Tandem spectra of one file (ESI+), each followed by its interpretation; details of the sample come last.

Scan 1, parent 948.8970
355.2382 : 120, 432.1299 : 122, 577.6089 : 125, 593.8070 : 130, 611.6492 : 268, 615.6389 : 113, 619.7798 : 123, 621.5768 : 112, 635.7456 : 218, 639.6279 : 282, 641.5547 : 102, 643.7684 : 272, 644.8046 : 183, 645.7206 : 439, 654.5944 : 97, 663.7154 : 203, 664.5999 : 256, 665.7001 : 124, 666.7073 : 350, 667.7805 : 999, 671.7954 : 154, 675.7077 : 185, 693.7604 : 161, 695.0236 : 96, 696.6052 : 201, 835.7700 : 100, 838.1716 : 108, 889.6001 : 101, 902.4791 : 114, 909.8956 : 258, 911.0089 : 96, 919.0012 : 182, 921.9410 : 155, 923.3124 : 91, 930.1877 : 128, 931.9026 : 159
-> Tentative composition C60H118NO6+. RT 4382 s.

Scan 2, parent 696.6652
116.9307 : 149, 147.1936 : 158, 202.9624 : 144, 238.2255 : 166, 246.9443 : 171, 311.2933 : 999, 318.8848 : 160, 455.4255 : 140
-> Tentative composition C47H86NO2+. Confidence 0.71. RT 4420 s.
Chance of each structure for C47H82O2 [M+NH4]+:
0.17 CCCCCCCCCCCCCCCCCCC(=O)OC1CCC2(C)C(=CCC3C2CCC2(C)C(C(C)C=CC(C)C(C)C)CCC32)C1
0.06 Sitostanyl-18:2, CCCCCC=CCC=CCCCCCCCC(=O)OC1CCC2(C)C(CCC3C2CCC2(C)C(C(C)CCC(CC)C(C)C)CCC32)C1
0.04 CCCCCCCCCC=CCCCCCCCC(=O)OC1CCC2(C)C(=CCC3C2CCC2(C)C(C(C)CCC(C)C(C)C)CCC32)C1
0.73 none of these
Assigned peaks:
455.4255: C32H55O+
311.2933: C20H39O2+

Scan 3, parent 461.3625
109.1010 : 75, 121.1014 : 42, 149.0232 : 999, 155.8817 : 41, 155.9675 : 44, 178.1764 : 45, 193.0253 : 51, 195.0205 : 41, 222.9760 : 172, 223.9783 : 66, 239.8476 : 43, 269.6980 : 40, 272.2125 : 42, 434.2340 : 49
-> Low-mass fragments fit 109.1010 C8H13+. Tentative formulas, best first: C29H49O4+ (score 0.41, explains 38%). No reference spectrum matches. RT 4410 s.

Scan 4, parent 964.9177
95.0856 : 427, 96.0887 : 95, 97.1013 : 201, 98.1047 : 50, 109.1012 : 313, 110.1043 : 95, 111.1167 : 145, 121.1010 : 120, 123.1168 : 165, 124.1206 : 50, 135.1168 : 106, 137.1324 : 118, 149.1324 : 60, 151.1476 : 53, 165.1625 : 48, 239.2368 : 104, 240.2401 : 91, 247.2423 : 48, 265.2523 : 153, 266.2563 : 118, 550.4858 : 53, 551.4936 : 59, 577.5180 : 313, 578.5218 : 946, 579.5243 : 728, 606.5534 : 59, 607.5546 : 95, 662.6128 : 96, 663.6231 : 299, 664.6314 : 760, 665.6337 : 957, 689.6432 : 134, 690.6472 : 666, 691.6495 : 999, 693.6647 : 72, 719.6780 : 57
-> Low-mass fragments fit 151.1476 C11H19+, 149.1324 C11H17+, 137.1324 C10H17+, 135.1168 C10H15+, 123.1168 C9H15+, 121.1010 C9H13+, 111.1167 C8H15+, 109.1012 C8H13+, 97.1013 C7H13+, 95.0856 C7H11+. No formula scored well. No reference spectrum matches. RT 4399 s.

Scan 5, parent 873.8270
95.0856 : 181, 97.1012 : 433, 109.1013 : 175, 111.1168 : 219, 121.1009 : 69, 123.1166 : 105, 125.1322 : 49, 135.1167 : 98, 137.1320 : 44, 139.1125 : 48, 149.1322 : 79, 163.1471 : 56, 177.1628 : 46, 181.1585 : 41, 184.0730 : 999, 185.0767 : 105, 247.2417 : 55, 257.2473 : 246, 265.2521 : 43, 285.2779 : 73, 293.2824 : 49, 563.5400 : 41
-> Low-mass fragments fit 149.1322 C11H17+, 135.1167 C10H15+, 123.1166 C9H15+, 121.1009 C9H13+, 111.1168 C8H15+, 109.1013 C8H13+, 97.1012 C7H13+, 95.0856 C7H11+. No formula scored well. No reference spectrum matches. RT 4352 s.

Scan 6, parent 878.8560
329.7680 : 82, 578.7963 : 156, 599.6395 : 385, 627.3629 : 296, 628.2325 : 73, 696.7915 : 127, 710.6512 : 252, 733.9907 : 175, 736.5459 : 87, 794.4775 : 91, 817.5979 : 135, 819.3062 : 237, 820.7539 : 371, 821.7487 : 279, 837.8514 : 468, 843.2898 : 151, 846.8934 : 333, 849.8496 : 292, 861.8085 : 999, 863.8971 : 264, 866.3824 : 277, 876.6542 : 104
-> Tentative composition C56H112NO5+. This scan alone may not settle the call. RT 4365 s.

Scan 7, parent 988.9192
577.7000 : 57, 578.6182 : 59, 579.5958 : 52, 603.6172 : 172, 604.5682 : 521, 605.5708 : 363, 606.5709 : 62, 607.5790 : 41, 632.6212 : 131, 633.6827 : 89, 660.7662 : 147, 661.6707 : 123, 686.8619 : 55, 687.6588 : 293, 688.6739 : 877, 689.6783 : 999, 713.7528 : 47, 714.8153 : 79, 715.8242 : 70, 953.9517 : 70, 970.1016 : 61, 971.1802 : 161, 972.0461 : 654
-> Tentative composition C63H120NO6+. What was isolated is the M+2 isotope of that ion. Confidence 0.62. RT 4357 s.

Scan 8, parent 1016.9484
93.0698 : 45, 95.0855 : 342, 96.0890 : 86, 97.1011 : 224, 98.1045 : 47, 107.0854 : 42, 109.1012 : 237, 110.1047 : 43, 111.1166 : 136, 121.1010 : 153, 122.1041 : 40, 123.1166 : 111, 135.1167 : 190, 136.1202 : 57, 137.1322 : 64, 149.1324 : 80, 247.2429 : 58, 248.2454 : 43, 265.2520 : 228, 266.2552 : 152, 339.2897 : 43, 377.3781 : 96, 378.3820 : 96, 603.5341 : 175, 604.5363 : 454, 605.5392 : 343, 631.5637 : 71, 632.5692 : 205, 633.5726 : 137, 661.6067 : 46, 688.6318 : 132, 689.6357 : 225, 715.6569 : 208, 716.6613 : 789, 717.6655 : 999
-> Tentative composition C65H124NO6+. What was isolated is the M+2 isotope of that ion. Confidence 0.69. RT 4394 s.

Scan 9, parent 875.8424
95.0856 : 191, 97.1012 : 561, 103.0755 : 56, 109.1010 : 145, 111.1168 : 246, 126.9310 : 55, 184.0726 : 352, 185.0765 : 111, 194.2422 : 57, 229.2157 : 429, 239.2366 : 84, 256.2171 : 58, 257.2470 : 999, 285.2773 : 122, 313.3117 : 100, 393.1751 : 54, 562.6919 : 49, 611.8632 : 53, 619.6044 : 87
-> Low-mass fragments fit 111.1168 C8H15+, 109.1010 C8H13+, 103.0755 C5H11O2+, 97.1012 C7H13+, 95.0856 C7H11+. No formula scored well. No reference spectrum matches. RT 4389 s.

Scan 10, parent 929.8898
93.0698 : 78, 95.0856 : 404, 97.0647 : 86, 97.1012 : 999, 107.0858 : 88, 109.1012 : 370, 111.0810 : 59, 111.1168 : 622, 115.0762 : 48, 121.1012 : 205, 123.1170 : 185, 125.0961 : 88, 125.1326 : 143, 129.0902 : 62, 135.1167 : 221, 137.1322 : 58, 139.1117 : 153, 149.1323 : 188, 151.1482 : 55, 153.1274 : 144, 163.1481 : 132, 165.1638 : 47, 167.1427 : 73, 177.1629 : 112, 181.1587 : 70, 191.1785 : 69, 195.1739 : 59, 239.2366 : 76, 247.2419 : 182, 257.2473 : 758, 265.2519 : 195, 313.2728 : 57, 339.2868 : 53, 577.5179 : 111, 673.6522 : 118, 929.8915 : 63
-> Ion C61H117O5+, likely [M+H]+ of C61H116O5; structure open. Confidence 0.81. RT 4419 s.
Assigned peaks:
929.8915: precursor
673.6522: C45H85O3+
577.5179: C37H69O4+
313.2728: C19H37O3+
265.2519: C18H33O+
257.2473: C16H33O2+
247.2419: C18H31+
239.2366: C16H31O+
195.1739: C13H23O+
191.1785: C14H23+
181.1587: C12H21O+
177.1629: C13H21+
167.1427: C11H19O+
165.1638: C12H21+
163.1481: C12H19+
153.1274: C10H17O+
151.1482: C11H19+
149.1323: C11H17+
139.1117: C9H15O+
137.1322: C10H17+
135.1167: C10H15+
129.0902: C7H13O2+
125.1326: C9H17+
125.0961: C8H13O+
123.1170: C9H15+
121.1012: C9H13+
115.0762: C6H11O2+
111.1168: C8H15+
111.0810: C7H11O+
109.1012: C8H13+
107.0858: C8H11+
97.1012: C7H13+
97.0647: C6H9O+
95.0856: C7H11+
93.0698: C7H9+

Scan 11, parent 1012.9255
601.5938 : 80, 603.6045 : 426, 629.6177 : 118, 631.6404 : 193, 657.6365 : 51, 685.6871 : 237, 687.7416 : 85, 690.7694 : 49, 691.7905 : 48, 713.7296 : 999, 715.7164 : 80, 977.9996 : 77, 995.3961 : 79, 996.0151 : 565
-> Tentative composition C65H122NO6+. This scan alone may not settle the call. RT 4362 s.

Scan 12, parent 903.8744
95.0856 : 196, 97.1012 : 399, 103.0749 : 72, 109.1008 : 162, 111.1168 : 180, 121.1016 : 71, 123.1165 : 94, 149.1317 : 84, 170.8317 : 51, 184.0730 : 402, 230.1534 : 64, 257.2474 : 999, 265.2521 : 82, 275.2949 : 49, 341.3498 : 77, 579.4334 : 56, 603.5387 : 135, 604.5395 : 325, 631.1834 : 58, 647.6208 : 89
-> Low-mass fragments fit 123.1165 C9H15+, 121.1016 C9H13+, 111.1168 C8H15+, 109.1008 C8H13+, 97.1012 C7H13+, 95.0856 C7H11+. No formula scored well. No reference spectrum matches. RT 4425 s.

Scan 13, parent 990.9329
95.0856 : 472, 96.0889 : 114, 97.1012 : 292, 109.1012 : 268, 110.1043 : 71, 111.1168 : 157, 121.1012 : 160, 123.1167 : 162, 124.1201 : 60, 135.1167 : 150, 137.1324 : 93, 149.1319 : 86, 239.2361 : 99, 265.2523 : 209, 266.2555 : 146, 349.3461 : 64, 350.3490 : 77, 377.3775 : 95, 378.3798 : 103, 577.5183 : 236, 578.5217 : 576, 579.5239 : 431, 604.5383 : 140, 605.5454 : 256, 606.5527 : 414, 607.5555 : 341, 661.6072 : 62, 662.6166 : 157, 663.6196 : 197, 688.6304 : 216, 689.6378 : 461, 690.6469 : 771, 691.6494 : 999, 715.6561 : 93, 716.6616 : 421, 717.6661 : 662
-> Low-mass fragments fit 149.1319 C11H17+, 137.1324 C10H17+, 135.1167 C10H15+, 123.1167 C9H15+, 121.1012 C9H13+, 111.1168 C8H15+, 109.1012 C8H13+, 97.1012 C7H13+, 95.0856 C7H11+. No formula scored well. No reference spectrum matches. RT 4391 s.

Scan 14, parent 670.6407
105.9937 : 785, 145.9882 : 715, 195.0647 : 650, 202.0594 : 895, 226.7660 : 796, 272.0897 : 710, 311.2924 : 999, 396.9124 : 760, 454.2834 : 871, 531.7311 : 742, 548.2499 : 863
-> Tentative composition C45H82NO2+. What was isolated is the M+2 isotope of that ion. RT 4370 s.

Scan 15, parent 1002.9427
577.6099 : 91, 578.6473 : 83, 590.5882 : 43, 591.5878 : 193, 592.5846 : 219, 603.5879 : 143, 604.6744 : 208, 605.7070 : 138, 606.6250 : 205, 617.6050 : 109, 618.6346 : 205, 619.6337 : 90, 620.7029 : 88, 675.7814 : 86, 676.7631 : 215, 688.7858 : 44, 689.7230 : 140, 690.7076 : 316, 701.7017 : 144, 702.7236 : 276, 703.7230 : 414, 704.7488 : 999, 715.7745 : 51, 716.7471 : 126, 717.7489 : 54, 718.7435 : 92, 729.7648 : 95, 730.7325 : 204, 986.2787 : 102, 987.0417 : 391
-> Tentative composition C64H124NO6+. RT 4410 s.

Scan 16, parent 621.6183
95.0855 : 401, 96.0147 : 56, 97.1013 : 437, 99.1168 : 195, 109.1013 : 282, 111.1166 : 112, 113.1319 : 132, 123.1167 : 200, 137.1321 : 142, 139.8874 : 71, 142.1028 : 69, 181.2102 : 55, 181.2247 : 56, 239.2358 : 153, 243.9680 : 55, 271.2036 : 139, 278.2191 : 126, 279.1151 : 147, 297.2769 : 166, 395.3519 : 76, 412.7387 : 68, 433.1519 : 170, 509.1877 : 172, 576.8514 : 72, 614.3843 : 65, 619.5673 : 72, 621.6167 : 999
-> Tentative composition C41H81O3+. Confidence 0.56. RT 4427 s.
Chance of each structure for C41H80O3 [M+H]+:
0.08 27-hydroxyheptacosyl (Z)-tetradec-9-enoate, CCCCC=CCCCCCCCC(=O)OCCCCCCCCCCCCCCCCCCCCCCCCCCCO
0.07 17-hydroxyheptadecyl tetracos-15-enoate, CCCCCCCCC=CCCCCCCCCCCCCCC(=O)OCCCCCCCCCCCCCCCCCO
0.06 19-hydroxynonadecyl docos-13-enoate, CCCCCCCCC=CCCCCCCCCCCCC(=O)OCCCCCCCCCCCCCCCCCCCO
0.05 18-oxohentetracontanoic acid, CCCCCCCCCCCCCCCCCCCCCCCC(=O)CCCCCCCCCCCCCCCCC(=O)O
0.03 [(Z,12R)-12-hydroxyoctadec-9-enyl] tricosanoate, CCCCCCCCCCCCCCCCCCCCCCC(=O)OCCCCCCCCC=CCC(O)CCCCCC
0.71 none of these
Assigned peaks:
621.6167: precursor
395.3519: C25H47O3+
239.2358: C16H31O+
137.1321: C10H17+
123.1167: C9H15+
113.1319: C8H17+
111.1166: C8H15+
109.1013: C8H13+
99.1168: C7H15+
97.1013: C7H13+
95.0855: C7H11+

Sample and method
Sample origin: Homo sapiens
MS platform: LTQ Orbitrap Velos
Preparation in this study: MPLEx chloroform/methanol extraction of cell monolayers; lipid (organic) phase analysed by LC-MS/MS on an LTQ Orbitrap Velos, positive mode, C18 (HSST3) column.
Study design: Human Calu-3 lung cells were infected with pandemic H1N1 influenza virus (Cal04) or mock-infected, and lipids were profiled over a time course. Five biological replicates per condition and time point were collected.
Strain: Calu-3
Material: cultured lung cells, lipid extract
Treatment: pandemic H1N1 influenza virus (Cal04)
Extract: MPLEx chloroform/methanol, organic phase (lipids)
Time: 0 h
Method: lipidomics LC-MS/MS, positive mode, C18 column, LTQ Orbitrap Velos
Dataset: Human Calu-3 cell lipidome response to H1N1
